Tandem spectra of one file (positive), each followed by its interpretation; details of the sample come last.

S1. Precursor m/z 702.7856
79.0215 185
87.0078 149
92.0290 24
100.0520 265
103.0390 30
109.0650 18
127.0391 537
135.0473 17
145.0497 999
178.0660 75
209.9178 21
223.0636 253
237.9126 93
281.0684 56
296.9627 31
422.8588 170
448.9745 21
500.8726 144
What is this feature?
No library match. No confident formula. By mass alone: 145.0497 C6H9O4+, 127.0391 C6H7O3+, 87.0078 C3H3O3+. Retention time: 5.3 min.

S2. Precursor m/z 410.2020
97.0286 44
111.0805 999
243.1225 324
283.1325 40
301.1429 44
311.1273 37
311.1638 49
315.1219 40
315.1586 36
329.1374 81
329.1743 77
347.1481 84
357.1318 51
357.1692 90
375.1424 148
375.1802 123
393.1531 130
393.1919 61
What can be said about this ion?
Likely formula C17H28O10 ([M+NH4]+, ion C17H32NO10+). (p = 0.78). Retention time: 6.0 min.

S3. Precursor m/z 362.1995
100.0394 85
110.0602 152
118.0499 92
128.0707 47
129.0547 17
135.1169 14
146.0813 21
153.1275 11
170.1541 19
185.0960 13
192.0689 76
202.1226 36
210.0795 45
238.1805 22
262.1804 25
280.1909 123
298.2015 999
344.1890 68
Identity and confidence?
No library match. Candidate ion formulas, none certain: C17H32NO5S+ (score 0.89, explains 96%). The first would be C17H31NO5S as [M+H]+. By mass alone: 118.0499 C4H8NO3+, 110.0602 C6H8NO+, 100.0394 C4H6NO2+. Retention time: 6.0 min.

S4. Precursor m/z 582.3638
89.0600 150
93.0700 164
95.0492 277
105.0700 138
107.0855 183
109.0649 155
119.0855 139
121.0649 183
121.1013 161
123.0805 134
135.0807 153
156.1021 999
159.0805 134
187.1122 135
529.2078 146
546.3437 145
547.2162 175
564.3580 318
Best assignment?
Tentative composition C31H52NO9+. (p = 0.57). Retention time: 6.2 min.

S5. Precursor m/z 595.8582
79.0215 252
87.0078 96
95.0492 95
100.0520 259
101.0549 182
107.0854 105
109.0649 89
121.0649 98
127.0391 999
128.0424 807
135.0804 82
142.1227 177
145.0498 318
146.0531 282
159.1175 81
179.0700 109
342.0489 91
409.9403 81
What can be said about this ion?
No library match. No confident formula. By mass alone: 145.0498 C6H9O4+, 142.1227 C8H16NO+, 127.0391 C6H7O3+, 121.0649 C8H9O+, 107.0854 C8H11+. Retention time: 6.2 min.

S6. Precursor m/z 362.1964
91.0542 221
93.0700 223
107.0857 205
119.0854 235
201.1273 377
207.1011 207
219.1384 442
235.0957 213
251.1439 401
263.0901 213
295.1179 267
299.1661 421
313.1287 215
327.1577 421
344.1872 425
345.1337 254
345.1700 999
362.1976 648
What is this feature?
Likely formula C20H24O5 ([M+NH4]+, ion C20H28NO5+). (p = 0.84). Retention time: 6.5 min.

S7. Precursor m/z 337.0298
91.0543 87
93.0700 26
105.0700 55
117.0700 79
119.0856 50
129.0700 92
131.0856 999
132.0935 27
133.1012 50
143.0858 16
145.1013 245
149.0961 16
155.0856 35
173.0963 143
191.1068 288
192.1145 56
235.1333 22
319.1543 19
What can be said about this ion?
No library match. Candidate ion formulas, none certain: C13H14BrN4O2+ (score 0.23, explains 78%). By mass alone: 131.0856 C10H11+, 129.0700 C10H9+, 117.0700 C9H9+, 105.0700 C8H9+, 91.0543 C7H7+. Retention time: 7.2 min.

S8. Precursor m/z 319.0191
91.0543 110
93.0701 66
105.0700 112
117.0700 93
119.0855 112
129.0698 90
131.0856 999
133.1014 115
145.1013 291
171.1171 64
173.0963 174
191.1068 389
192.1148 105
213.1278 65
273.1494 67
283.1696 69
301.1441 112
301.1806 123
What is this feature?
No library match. No confident formula. By mass alone: 117.0700 C9H9+, 105.0700 C8H9+, 93.0701 C7H9+, 91.0543 C7H7+. Retention time: 7.2 min.

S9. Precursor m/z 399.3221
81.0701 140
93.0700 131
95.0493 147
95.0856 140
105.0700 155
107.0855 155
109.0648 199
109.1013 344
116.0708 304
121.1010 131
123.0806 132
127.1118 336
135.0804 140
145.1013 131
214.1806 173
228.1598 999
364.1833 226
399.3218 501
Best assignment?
Tentative composition C22H43N2O4+. (p = 0.56). Retention time: 7.3 min.

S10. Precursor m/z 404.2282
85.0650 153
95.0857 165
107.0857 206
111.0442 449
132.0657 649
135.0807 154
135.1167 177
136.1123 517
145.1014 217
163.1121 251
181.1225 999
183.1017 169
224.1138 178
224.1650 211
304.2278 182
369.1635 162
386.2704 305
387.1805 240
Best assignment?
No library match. Candidate ion formulas, none certain: C19H34NO8+ (score 0.71, explains 82%). Losses from the precursor: C6H12O6 to 224.1650. By mass alone: 163.1121 C11H15O+, 136.1123 C9H14N+, 132.0657 C5H10NO3+, 111.0442 C6H7O2+, 107.0857 C8H11+. Retention time: 7.3 min.

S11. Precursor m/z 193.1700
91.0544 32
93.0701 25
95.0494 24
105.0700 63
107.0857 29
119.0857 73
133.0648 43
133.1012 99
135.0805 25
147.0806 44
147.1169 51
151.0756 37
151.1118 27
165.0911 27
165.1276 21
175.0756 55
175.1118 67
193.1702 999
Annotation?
Tentative composition C12H21N2+. Another ion of the same compound would help confirm this. Retention time: 7.5 min.

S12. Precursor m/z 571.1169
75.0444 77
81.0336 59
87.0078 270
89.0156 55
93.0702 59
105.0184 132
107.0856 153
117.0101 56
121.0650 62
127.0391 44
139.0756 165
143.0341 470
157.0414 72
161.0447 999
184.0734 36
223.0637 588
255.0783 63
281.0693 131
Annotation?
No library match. No confident formula. By mass alone: 161.0447 C6H9O5+, 143.0341 C6H7O4+, 139.0756 C8H11O2+, 107.0856 C8H11+, 87.0078 C3H3O3+. Retention time: 7.5 min.

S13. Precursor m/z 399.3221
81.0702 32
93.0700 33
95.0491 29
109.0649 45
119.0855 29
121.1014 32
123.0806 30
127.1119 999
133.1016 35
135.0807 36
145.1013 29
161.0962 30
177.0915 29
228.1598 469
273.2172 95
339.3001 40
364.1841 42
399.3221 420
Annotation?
Tentative composition C22H43N2O4+. (p = 0.69). Retention time: 7.7 min.

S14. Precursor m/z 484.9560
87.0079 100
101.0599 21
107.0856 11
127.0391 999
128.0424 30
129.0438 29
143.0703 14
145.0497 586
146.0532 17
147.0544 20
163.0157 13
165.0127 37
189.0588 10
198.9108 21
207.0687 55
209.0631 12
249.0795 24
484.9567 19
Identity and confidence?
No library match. No confident formula. By mass alone: 145.0497 C6H9O4+, 127.0391 C6H7O3+, 87.0079 C3H3O3+. Retention time: 7.8 min.

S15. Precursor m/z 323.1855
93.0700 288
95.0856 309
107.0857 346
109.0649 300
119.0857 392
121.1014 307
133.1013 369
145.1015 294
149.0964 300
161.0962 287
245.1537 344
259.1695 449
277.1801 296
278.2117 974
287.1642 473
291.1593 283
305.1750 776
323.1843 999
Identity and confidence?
Likely formula C18H26O5 ([M+H]+, ion C18H27O5+). (p = 0.71). Retention time: 7.9 min.
Structure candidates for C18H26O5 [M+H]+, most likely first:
- 0.24 CC=CCC1C(=O)OC2OC3(C)CCC4C(C)CCC1C24OO3
- 0.04 C=C1COC2OC3OC4(C)CCC5C(C)CCC(C12C)C35OO4
- 0.72 none of these

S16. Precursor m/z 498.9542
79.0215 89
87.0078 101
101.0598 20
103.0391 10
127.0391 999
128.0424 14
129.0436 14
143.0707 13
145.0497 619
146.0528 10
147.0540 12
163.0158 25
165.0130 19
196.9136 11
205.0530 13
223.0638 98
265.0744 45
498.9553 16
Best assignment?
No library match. No confident formula. By mass alone: 145.0497 C6H9O4+, 127.0391 C6H7O3+, 87.0078 C3H3O3+. Retention time: 7.9 min.

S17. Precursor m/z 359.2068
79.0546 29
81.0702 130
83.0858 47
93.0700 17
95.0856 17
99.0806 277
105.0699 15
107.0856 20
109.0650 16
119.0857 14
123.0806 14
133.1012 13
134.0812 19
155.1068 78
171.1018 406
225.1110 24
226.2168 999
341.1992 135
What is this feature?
Tentative composition C18H31O7+. Another ion of the same compound would help confirm this. Much of the strong signal is not assigned to this ion. Retention time: 8.4 min.

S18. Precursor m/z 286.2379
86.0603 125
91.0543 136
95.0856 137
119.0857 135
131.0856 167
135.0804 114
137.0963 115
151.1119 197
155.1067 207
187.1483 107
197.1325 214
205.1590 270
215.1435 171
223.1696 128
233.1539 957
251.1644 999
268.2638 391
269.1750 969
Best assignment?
Tentative composition C16H32NO3+. The call may need more than this one scan. Much of the strong signal is not assigned to this ion. Retention time: 8.5 min.

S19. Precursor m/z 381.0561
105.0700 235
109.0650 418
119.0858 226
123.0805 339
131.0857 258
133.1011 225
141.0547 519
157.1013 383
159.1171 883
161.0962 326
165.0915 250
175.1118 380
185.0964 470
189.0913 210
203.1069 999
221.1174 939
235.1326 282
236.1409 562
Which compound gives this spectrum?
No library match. Candidate ion formulas, none certain: C15H18BrN4O3+ (score 0.08, explains 90%). By mass alone: 159.1171 C12H15+, 157.1013 C12H13+, 141.0547 C7H9O3+, 123.0805 C8H11O+, 109.0650 C7H9O+. Retention time: 8.6 min.

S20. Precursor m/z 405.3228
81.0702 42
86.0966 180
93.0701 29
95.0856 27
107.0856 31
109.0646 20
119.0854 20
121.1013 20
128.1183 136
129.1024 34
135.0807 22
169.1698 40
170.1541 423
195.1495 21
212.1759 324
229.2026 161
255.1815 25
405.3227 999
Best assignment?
Likely formula C23H40N4O2 ([M+H]+, ion C23H41N4O2+). (p = 0.85). Retention time: 8.6 min.

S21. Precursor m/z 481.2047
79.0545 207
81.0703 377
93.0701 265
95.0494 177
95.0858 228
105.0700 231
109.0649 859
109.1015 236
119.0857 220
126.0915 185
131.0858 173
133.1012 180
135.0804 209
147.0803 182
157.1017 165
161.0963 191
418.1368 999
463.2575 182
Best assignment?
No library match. No confident formula. By mass alone: 109.1015 C8H13+, 109.0649 C7H9O+, 105.0700 C8H9+, 93.0701 C7H9+, 81.0703 C6H9+. Retention time: 8.8 min.

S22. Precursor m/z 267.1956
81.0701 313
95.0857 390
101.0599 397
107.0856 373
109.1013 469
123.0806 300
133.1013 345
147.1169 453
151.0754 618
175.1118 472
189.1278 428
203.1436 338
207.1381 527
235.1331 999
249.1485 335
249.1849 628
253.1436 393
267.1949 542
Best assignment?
The ion is C16H27O3+. (p = 0.99). Retention time: 9.1 min.

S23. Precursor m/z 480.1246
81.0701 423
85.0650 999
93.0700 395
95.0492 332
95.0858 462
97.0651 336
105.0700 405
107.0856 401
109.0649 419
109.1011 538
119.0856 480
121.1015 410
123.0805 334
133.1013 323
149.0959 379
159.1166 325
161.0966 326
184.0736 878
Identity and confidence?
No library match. No confident formula. By mass alone: 119.0856 C9H11+, 109.1011 C8H13+, 95.0858 C7H11+, 85.0650 C5H9O+, 81.0701 C6H9+. Retention time: 9.3 min.

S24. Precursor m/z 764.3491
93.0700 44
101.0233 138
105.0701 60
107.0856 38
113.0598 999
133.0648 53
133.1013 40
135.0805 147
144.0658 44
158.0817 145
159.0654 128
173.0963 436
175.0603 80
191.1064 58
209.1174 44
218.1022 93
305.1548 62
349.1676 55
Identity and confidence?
Tentative composition C38H54NO15+. (p = 0.73). Retention time: 9.6 min.

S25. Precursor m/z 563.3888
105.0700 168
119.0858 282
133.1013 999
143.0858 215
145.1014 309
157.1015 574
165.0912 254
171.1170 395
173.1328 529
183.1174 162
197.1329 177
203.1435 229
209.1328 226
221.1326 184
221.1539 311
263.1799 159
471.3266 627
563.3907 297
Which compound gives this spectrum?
Likely formula C40H50O2 ([M+H]+, ion C40H51O2+). Class: Prenol lipids. (p = 0.80). Retention time: 9.6 min.

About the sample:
Source given for the study: Ocean Environmental Samples
Instrument: Q Exactive
Method: Q Exactive LC-MS
Dataset: 220420 PlumesBlooms EnvMetabOrbi
